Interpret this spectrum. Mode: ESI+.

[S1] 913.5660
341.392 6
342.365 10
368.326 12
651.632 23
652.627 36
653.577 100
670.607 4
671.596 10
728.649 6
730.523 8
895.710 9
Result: Tentatively the lipid PI 40:6 (C49H83O13P, [M+H]+). What was isolated is the M+2 isotope of that ion. Estimated probability 0.69. RT = 49.0 min

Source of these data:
Organism: Mus musculus
Instrument: LTQ Orbitrap Velos
Preparation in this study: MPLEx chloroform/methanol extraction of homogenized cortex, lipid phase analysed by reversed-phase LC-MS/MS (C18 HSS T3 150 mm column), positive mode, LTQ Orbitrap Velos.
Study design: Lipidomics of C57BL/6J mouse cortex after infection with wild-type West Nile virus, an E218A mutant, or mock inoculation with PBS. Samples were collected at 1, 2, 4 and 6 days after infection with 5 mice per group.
Sample: strain: C57BL/6J; extract: MPLEx chloroform/methanol, lipid phase; material: brain cortex; treatment: wild-type West Nile virus; method: LC-MS/MS lipidomics, positive mode, C18 150 mm; time: 6 days
Data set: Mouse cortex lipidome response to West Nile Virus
Keywords: omics, lipidomics, WNV
